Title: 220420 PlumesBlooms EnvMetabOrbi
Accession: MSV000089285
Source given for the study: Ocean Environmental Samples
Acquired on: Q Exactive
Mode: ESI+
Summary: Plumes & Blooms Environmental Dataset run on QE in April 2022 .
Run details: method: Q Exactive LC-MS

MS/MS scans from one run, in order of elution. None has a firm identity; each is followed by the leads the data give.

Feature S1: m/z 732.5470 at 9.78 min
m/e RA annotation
87.0441 368
95.0494 352
97.0648 582 C6H9O+
99.0805 610 C6H11O+
101.0962 580 C6H13O+
115.0756 2964 C6H11O2+
117.0911 10000 C6H13O2+
159.1380 360
175.1331 4900 C9H19O3+
184.0741 662
233.1752 1960 C12H25O4+
291.2174 323
732.5428 333 C36H78NO13+ precursor
What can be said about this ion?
[M+NH4]+ of C36H74O13, probably PPG (12), CC(O)COC(C)COC(C)COC(C)COC(C)COC(C)COC(C)COC(C)COC(C)COC(C)COC(C)COC(C)CO. Confidence 0.88.
Ranked candidates for C36H74O13 [M+NH4]+: PPG (12), CC(O)COC(C)COC(C)COC(C)COC(C)COC(C)COC(C)COC(C)COC(C)COC(C)COC(C)COC(C)CO, p=88%; not listed, p=12%

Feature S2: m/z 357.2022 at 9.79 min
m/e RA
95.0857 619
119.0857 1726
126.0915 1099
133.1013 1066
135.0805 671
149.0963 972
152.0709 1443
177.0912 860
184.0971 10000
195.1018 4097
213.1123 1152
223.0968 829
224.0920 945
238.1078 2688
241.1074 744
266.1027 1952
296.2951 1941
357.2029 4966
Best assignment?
Low-mass fragments fit 152.0709 C8H10NO2+, 149.0963 C10H13O+, 135.0805 C9H11O+, 133.1013 C10H13+, 126.0915 C7H12NO+, 119.0857 C9H11+, 95.0857 C7H11+. Tentative formulas, best first: C17H29N2O6+ (score 0.49, explains 88%).

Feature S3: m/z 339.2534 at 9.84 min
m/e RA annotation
81.0701 1646 C6H9+
83.0494 1849 C5H7O+
93.0700 1198 C7H9+
95.0858 2385 C7H11+
107.0855 1454 C8H11+
109.0648 1173 C7H9O+
109.1015 10000 C8H13+
119.0857 1614 C9H11+
121.1015 1675 C9H13+
123.1172 1289 C9H15+
133.1012 1343 C10H13+
137.0966 1652 C9H13O+
153.0918 2749 C9H13O2+ loss of C11H22O2
177.1278 2051 C12H17O+ loss of C8H18O3
193.1592 1405 C13H21O+ loss of C7H14O3
233.1537 1376
235.1700 1954 C15H23O2+ loss of C5H12O2
339.2513 2314 C20H35O4+ precursor
What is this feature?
Ion C20H35O4+, likely [M+H]+ of C20H34O4; structure open. Confidence 0.78.

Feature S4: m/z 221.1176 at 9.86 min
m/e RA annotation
81.0699 1952 C6H9+ loss of C7H8O3
95.0492 2401 C6H7O+ loss of C7H10O2
95.0858 2004 C7H11+ loss of C6H6O3
99.0806 4618 C6H11O+ loss of C7H6O2
105.0700 1986 C8H9+ loss of C5H8O3
111.0806 3276 C7H11O+ loss of C6H6O2
119.0857 7634 C9H11+ loss of C4H6O3
121.1012 2111 C9H13+ loss of C4H4O3
123.0442 8733 C7H7O2+ loss of C6H10O
147.1172 2124 C11H15+ loss of C2H2O3
161.1330 1961
165.0549 2244 C9H9O3+ loss of C4H8
165.1275 2775 C11H17O+ loss of C2O2
175.1484 4522
185.1328 2638
191.1433 10000
203.1433 7596
221.1180 9656 C13H17O3+ precursor
Which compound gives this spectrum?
Composition C13H17O3+; not identified further. May be an in-source fragment. Confidence 0.99.

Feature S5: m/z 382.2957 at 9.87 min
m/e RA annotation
81.0701 1153 C6H9+
89.0599 1886
95.0858 1228 C7H11+
107.0856 1050 C8H11+
109.0647 623 C7H9O+
109.1013 657 C8H13+
119.0853 696 C9H11+
121.1012 881 C9H13+
133.0862 1220
135.1172 646 C10H15+
147.1173 691 C11H15+
239.1492 871
261.1854 10000
301.2162 1014 C20H29O2+ loss of C2H11NO2
315.1943 687
319.2270 9341 C20H31O3+ loss of C2H9NO
333.2062 726
347.2209 641
Best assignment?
Ion C22H40NO4+, likely [M+NH4]+ of C22H36O4; structure open. Confidence 0.89.

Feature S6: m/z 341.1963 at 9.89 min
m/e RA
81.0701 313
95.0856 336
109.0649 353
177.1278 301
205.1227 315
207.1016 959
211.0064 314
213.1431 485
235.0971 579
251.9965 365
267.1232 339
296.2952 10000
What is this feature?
Composition C18H29O6+; not identified further. A better scan would help confirm this. Some main peaks are unassigned, so the spectrum may be mixed.

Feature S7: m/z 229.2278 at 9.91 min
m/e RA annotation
81.0701 905 C6H9+ loss of C7H20N2O
95.0857 1755 C7H11+ loss of C6H18N2O
107.0853 566 C8H11+ loss of C5H18N2O
109.0651 592 C7H9O+ loss of C6H20N2
109.1013 714 C8H13+ loss of C5H16N2O
130.1592 10000 C8H20N+ loss of C5H9NO
151.1489 693 C11H19+ loss of C2H10N2O
156.1374 489
161.1328 999
169.1016 566
173.0962 461
176.1513 512
201.1273 972
211.1270 3894
211.1460 633
212.1651 789
215.1649 743
229.2271 2223 C13H29N2O+ precursor
Annotation?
Ion C13H29N2O+, likely [M+H]+ of C13H28N2O; structure open. A better scan would help confirm this. Confidence 0.91.
Ranked candidates for C13H28N2O [M+H]+: 1,1,3-tributylurea, CCCCNC(=O)N(CCCC)CCCC, p=20%; not listed, p=80%

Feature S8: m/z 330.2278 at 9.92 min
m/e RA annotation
81.0701 1487 C6H9+
91.0545 1004 C7H7+
93.0699 930 C7H9+
95.0858 2006 C7H11+
103.0390 1638 C4H7O3+
109.1016 2157 C8H13+
119.0856 913 C9H11+
121.1015 1009 C9H13+
123.1168 1096 C9H15+
137.0961 943 C9H13O+ loss of C8H19NO4
141.1274 3313 C9H17O+ loss of C8H15NO4
145.0861 1103 C7H13O3+ loss of C10H19NO2
147.1172 927 C11H15+ loss of C6H17NO5
155.1069 885 C9H15O2+ loss of C8H17NO3
175.1118 4800 C12H15O+ loss of C5H17NO4
249.1486 10000 C15H21O3+ loss of C2H11NO2
277.2165 3806
295.2274 9868
Identity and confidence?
Ion C17H32NO5+, likely [M+NH4]+ of C17H28O5; structure open. A better scan would help confirm this. Confidence 0.73.

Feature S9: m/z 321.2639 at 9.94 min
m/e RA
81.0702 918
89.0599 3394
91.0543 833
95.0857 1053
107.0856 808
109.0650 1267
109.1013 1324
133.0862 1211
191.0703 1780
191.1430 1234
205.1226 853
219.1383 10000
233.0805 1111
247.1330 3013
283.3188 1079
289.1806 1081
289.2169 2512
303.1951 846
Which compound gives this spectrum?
Composition C17H37O5+; not identified further. A better scan would help confirm this. Some main peaks are unassigned, so the spectrum may be mixed.

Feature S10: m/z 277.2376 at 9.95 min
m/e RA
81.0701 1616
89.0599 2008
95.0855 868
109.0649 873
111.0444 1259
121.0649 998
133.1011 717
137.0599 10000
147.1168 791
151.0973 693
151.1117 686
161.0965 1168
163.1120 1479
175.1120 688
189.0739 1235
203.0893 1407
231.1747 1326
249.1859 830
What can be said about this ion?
Ion C15H33O4+, likely [M+H]+ of C15H32O4; structure open.

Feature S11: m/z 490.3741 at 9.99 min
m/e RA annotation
86.0966 352
104.1070 10000 C5H14NO+
132.1020 2031 C6H14NO2+
490.3741 7803 C26H52NO7+ precursor
What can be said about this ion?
Likely LDGCC 16:0, CCCCCCCCCCCCCCCC(=O)OCC(O)COC(OCC[N+](C)(C)C)C(=O)[O-] or a close isomer (C26H51NO7, [M+H]+). Confidence 0.84.
Ranked candidates for C26H51NO7 [M+H]+: LDGCC 16:0, CCCCCCCCCCCCCCCC(=O)OCC(O)COC(OCC[N+](C)(C)C)C(=O)[O-], p=84%; not listed, p=16%

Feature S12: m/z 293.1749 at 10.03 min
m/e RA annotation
111.0443 732 C6H7O2+ loss of C11H18O2
125.0597 351
153.0548 1621 C8H9O3+ loss of C9H16O
163.0393 407 C9H7O3+ loss of C8H18O
163.1116 365
181.0498 2805 C9H9O4+ loss of C8H16
181.1222 415 C11H17O2+ loss of C6H8O2
191.1067 1970 C12H15O2+ loss of C5H10O2
195.1016 486 C11H15O3+ loss of C6H10O
209.1174 6997 C12H17O3+ loss of C5H8O
219.1019 1116 C13H15O3+ loss of C4H10O
237.1125 10000 C13H17O4+ loss of C4H8
265.1806 542 C16H25O3+ loss of CO
What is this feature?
Ion C17H25O4+, likely [M+H]+ of C17H24O4; structure open. Confidence 0.83.

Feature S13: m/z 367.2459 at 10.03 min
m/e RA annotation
81.0701 3281 C6H9+
95.0856 3943 C7H11+
105.0698 4055 C8H9+
107.0857 2861 C8H11+
109.1014 6191 C8H13+
119.0855 3845 C9H11+
131.0858 3054 C10H11+
145.1013 3606 C11H13+
159.1167 3916 C12H15+
161.1324 4561 C12H17+
173.1329 4956 C13H17+ loss of C6H19NaO5
185.1324 4482 C14H17+ loss of C5H19NaO5
187.1487 3123 C14H19+ loss of C5H17NaO5
301.2531 5010
313.2523 4346
331.2637 7637
349.2742 3059
367.2462 10000 C19H36NaO5+ precursor
Identity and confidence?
Composition C19H36NaO5+; not identified further. This ion alone may not settle the call. Confidence 0.93.

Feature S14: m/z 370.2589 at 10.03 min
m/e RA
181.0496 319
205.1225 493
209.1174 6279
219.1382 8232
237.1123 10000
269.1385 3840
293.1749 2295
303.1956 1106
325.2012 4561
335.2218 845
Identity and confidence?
Ion C20H36NO5+, likely [M+NH4]+ of C20H32O5; structure open. Some main peaks are unassigned, so the spectrum may be mixed.

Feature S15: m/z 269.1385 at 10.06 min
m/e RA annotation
81.0702 1786 C6H9+ loss of C8H12O5
85.1014 826 C6H13+ loss of C8H8O5
95.0857 1665 C7H11+ loss of C7H10O5
109.1013 1414 C8H13+ loss of C6H8O5
121.1014 822 C9H13+ loss of C5H8O5
123.1168 1381 C9H15+ loss of C5H6O5
125.0237 989 C6H5O3+ loss of C8H16O2
133.1016 902 C10H13+ loss of C4H8O5
135.1171 778 C10H15+ loss of C4H6O5
141.1277 1848 C9H17O+ loss of C5H4O4
153.0551 1112 C8H9O3+ loss of C6H12O2
155.1068 10000 C9H15O2+ loss of C5H6O3
181.0861 2340 C10H13O3+ loss of C4H8O2
209.1174 7524 C12H17O3+ loss of C2H4O2
213.1122 4360 C11H17O4+ loss of C3H4O
223.2058 1558
237.1124 4229 C13H17O4+ loss of CH4O
251.2013 1693
What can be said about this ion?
Ion C14H21O5+, likely [M+H]+ of C14H20O5; structure open. Confidence 0.84.

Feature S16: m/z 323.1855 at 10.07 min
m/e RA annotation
93.0701 1277 C7H9+
95.0856 1548 C7H11+
107.0858 1421 C8H11+
109.1014 1818 C8H13+
119.0861 984 C9H11+
121.1015 2150 C9H13+
137.0965 1217 C9H13O+ loss of C9H14O4
149.0963 4644 C10H13O+ loss of C8H14O4
153.1275 984 C10H17O+ loss of C8H10O4
163.1119 1497 C11H15O+ loss of C7H12O4
165.0912 1261 C10H13O2+ loss of C8H14O3
181.1226 1564 C11H17O2+ loss of C7H10O3
231.1384 1072 C15H19O2+ loss of C3H8O3
267.1790 2020
291.1606 2285
291.1966 10000
305.1755 1305 C18H25O4+ loss of H2O
323.1866 5254 C18H27O5+ precursor
What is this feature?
Composition C18H27O5+; not identified further. Confidence 0.98.

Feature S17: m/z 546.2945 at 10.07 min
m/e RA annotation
81.0701 748 C6H9+
83.0857 325
85.1013 693 C6H13+
95.0856 1461 C7H11+
97.1013 504 C7H13+
109.1013 924 C8H13+
111.1169 485 C8H15+
123.1169 571 C9H15+
137.1326 359
211.2058 2203 C14H27O+
229.2165 594 C14H29O2+
285.2426 10000 C17H33O3+
303.2532 1407 C17H35O4+
Best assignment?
Tentatively the lipid SQMG 14:0 (C23H44O11S, [M+NH4]+). Confidence 0.67.

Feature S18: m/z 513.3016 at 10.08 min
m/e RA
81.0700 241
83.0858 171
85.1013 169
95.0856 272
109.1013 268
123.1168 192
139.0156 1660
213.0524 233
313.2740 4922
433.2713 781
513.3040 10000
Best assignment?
Low-mass fragments fit 109.1013 C8H13+, 95.0856 C7H11+.

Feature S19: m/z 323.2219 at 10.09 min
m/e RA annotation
81.0701 511 C6H9+
93.0700 590 C7H9+
95.0856 508 C7H11+
107.0856 543 C8H11+
109.1013 884 C8H13+
119.0857 579 C9H11+
121.1013 1151 C9H13+
137.0962 869 C9H13O+ loss of C10H18O3
149.0963 2563 C10H13O+ loss of C9H18O3
153.1275 507 C10H17O+ loss of C9H14O3
163.1119 891 C11H15O+ loss of C8H16O3
165.0912 637 C10H13O2+ loss of C9H18O2
173.1177 612 C9H17O3+ loss of C10H14O
181.1224 953 C11H17O2+ loss of C8H14O2
263.1645 2275 C16H23O3+ loss of C3H8O
291.1602 2419
291.1960 10000 C18H27O3+ loss of CH4O
323.2215 1259 C19H31O4+ precursor
Which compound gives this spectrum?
Tentatively the lipid FA 18:4;O2 methyl ester (C19H30O4, [M+H]+). Confidence 0.55.

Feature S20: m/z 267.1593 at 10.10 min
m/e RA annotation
98.9843 10000
101.0599 1990 C5H9O2+ loss of C10H14O2
109.0649 886 C7H9O+ loss of C8H14O3
123.0805 1727 C8H11O+ loss of C7H12O3
123.1169 701 C9H15+ loss of C6H8O4
129.0547 1027 C6H9O3+ loss of C9H14O
133.1013 1065 C10H13+ loss of C5H10O4
147.1170 1389 C11H15+ loss of C4H8O4
151.0756 4585 C9H11O2+ loss of C6H12O2
169.0861 661 C9H13O3+ loss of C6H10O
175.1120 975 C12H15O+ loss of C3H8O3
179.0704 991 C10H11O3+ loss of C5H12O
179.1432 2291 C12H19O+ loss of C3H4O3
193.1225 901 C12H17O2+ loss of C3H6O2
207.1382 3389 C13H19O2+ loss of C2H4O2
211.0966 1482 C11H15O4+ loss of C4H8
235.1332 4070 C14H19O3+ loss of CH4O
267.1590 2825 C15H23O4+ precursor
Annotation?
Ion C15H23O4+, likely [M+H]+ of C15H22O4; structure open. Confidence 0.85.

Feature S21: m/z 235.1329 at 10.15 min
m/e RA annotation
81.0700 1891 C6H9+ loss of C8H10O3
95.0857 1883 C7H11+ loss of C7H8O3
107.0855 1827 C8H11+ loss of C6H8O3
119.0857 3605 C9H11+ loss of C5H8O3
121.0646 3011 C8H9O+ loss of C6H10O2
133.1016 4473 C10H13+ loss of C4H6O3
147.1167 1991 C11H15+ loss of C3H4O3
161.0964 9207 C11H13O+ loss of C3H6O2
165.0913 1895 C10H13O2+ loss of C4H6O
177.1274 2292 C12H17O+ loss of C2H2O2
179.0704 9532 C10H11O3+ loss of C4H8
179.1063 7137 C11H15O2+ loss of C3H4O
189.1637 5899
193.1588 2121
203.1067 6338 C13H15O2+ loss of CH4O
207.1745 10000
217.1594 3578
235.1352 4381 C14H19O3+ precursor
What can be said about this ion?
Ion C14H19O3+, likely [M+H]+ of C14H18O3; structure open. Confidence 0.84.

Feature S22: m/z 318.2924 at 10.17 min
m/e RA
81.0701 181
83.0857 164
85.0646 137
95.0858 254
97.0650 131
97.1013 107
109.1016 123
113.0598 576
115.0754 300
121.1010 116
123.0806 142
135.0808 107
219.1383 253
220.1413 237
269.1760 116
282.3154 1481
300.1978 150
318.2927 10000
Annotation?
Mass differences fit HCl to 282.3154. Low-mass fragments fit 115.0754 C6H11O2+, 113.0598 C6H9O2+, 109.1016 C8H13+, 97.1013 C7H13+, 97.0650 C6H9O+, 95.0858 C7H11+, 85.0646 C5H9O+, 83.0857 C6H11+, 81.0701 C6H9+.

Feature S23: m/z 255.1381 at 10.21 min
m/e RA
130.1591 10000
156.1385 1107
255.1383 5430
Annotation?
Low-mass fragments fit 130.1591 C8H20N+.

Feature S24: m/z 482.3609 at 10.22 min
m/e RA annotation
86.0966 946 C5H12N+
104.1071 10000 C5H14NO+
125.0001 471 C2H6O4P+
184.0733 1169 C5H15NO4P+
223.0639 322
225.0438 385
299.0616 554
482.3616 2146 C24H53NO6P+ precursor
Which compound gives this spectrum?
Likely the lipid LPC O-16:0 (C24H52NO6P, [M+H]+). Confidence 0.81.

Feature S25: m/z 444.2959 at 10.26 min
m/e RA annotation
86.0968 1849
89.0601 1702 C4H9O2+
95.0856 1108 C7H11+
97.0649 8633 C6H9O+
109.1013 1400 C8H13+
113.0597 1052 C6H9O2+
121.1012 3379 C9H13+
125.0959 1418 C8H13O+
133.0863 2052 C6H13O3+
137.0963 5146 C9H13O+
149.1328 3228 C11H17+
153.0910 1570 C9H13O2+
167.1432 4746 C11H19O+
177.1644 1926 C13H21+
205.1589 2200 C14H21O+
209.1538 1371 C13H21O2+
223.1696 10000 C14H23O2+
279.1981 1422 C20H25N+•
Which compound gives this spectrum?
Ion C23H42NO7+, likely [M+NH4]+ of C23H38O7; structure open. Confidence 0.84.
